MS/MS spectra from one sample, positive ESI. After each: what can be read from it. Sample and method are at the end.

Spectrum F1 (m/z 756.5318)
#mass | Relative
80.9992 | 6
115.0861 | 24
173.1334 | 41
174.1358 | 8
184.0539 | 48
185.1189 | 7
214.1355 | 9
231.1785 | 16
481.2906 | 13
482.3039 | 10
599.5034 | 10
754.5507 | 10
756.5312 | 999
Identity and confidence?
Fragments with one fitting formula: 173.1334 C13H17+, 115.0861 C5H11N2O+. No formula scored well. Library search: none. Observed at 474 s.

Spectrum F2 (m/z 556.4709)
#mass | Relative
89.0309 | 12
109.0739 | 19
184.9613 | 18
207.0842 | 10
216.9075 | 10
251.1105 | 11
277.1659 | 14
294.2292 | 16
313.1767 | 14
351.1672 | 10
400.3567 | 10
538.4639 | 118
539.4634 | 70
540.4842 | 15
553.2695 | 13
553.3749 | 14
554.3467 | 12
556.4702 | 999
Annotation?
Best ion formula, uncertain: C36H62NO3+. This scan alone may not settle the call. Observed at 476 s.

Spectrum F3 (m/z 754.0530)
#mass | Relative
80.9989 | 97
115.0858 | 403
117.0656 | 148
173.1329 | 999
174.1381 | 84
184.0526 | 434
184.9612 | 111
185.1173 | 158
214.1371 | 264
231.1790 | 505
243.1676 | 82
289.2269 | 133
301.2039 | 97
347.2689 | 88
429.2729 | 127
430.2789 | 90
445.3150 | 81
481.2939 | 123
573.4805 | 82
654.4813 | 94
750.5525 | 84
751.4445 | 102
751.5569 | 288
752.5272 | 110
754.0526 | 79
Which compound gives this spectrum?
Fragments with one fitting formula: 173.1329 C13H17+, 117.0656 C4H9N2O2+, 115.0858 C5H11N2O+. No formula scored well. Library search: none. Observed at 476 s.

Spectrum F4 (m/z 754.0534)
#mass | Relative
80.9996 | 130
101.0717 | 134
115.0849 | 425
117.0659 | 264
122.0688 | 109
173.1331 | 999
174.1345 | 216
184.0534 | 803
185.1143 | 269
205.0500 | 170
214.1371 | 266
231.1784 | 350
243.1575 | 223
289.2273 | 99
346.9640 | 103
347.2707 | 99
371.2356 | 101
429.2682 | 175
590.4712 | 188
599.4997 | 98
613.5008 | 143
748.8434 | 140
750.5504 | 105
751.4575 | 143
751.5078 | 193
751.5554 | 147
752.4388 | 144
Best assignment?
Fragments with one fitting formula: 173.1331 C13H17+, 117.0659 C4H9N2O2+, 101.0717 C4H9N2O+. No formula scored well. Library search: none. Observed at 478 s.

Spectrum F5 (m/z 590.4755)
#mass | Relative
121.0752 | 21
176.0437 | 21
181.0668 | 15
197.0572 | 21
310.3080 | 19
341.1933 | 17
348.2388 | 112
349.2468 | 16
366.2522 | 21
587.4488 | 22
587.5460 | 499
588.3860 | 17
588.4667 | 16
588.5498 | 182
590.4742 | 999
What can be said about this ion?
Best ion formula, uncertain: C34H65NNaO5+. Observed at 478 s.

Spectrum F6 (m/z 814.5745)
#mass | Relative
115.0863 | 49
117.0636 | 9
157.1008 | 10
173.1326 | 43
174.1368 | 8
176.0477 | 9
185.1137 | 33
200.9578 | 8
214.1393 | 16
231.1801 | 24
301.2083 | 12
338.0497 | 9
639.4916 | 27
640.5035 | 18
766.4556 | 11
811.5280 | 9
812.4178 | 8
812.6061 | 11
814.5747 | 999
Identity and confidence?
Fragments with one fitting formula: 173.1326 C13H17+, 157.1008 C12H13+, 115.0863 C5H11N2O+. No formula scored well. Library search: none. Observed at 499 s.

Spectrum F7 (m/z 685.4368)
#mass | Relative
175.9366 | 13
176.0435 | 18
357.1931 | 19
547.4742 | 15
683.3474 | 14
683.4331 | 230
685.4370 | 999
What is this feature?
Best ion formula, uncertain: C42H63NaO4P+. Another ion of the same compound would help confirm this. Observed at 503 s.

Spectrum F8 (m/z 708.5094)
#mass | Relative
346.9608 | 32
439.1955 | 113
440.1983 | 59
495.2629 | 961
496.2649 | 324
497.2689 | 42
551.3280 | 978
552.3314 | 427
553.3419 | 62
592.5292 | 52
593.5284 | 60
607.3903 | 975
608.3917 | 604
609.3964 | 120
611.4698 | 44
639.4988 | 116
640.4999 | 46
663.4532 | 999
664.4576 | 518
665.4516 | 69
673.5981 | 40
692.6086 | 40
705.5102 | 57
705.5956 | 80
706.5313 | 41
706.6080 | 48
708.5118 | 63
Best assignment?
Tentative formulas, best first: C37H76NO7P2+ 0.20. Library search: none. Observed at 503 s.

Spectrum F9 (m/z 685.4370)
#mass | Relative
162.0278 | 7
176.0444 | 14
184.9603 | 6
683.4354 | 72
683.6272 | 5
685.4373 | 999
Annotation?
The ion is C42H63NaO4P+. Another ion of the same compound would help confirm this. Observed at 504 s.

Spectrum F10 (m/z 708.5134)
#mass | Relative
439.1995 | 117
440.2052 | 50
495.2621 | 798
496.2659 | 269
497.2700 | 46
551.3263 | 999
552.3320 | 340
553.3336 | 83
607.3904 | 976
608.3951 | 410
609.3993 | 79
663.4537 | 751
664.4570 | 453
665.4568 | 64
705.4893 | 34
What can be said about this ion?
Losses from the precursor: C2H7N to 663.4537. Tentative formulas, best first: C37H76NO7P2+ 0.08. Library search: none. Observed at 504 s.

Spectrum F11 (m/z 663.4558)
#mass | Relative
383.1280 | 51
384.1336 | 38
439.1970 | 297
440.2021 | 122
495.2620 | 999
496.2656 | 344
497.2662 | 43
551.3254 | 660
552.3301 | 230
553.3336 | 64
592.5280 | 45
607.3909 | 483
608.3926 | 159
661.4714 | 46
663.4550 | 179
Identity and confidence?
Losses from the precursor: C4H8 to 607.3909. Best ion formula, uncertain: C42H64O4P+. Another ion of the same compound would help confirm this. Observed at 506 s.

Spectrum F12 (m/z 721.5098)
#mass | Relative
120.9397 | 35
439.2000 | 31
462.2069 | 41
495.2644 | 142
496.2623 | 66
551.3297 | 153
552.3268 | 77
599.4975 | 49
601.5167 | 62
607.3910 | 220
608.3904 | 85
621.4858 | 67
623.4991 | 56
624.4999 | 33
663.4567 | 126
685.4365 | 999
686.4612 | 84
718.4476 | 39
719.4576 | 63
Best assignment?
Best ion formula, uncertain: C44H70N2O4P+. Another ion of the same compound would help confirm this. Much of the strong signal is not assigned to this ion. Observed at 514 s.

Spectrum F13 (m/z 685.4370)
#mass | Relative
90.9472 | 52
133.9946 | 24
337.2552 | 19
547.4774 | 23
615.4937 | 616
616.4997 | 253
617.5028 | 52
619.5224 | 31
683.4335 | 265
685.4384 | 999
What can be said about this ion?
Best ion formula, uncertain: C42H63NaO4P+. Another ion of the same compound would help confirm this. Much of the strong signal is not assigned to this ion. Observed at 520 s.

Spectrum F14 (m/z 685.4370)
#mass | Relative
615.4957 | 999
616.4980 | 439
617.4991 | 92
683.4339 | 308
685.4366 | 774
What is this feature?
Best ion formula, uncertain: C42H63NaO4P+. Another ion of the same compound would help confirm this. Much of the strong signal is not assigned to this ion. Observed at 523 s.

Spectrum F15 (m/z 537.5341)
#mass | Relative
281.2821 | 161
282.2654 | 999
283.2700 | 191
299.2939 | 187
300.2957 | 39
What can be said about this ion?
Tentative formulas, best first: C34H69N2O2+ 0.11. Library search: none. Observed at 524 s.

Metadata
Sample origin: Ramaria sandaracina var. sandaracina
MS platform: impact HD
Study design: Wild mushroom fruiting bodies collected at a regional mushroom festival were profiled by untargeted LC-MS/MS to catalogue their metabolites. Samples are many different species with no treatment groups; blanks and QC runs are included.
This injection: setting: wild collected, mushroom festival, rural; material: mushroom fruiting body tissue; extract: methanol
Project: Mount Pisgah Mushrooms 2019 Samples
Tags: Mushrooms, Mount Pisgah
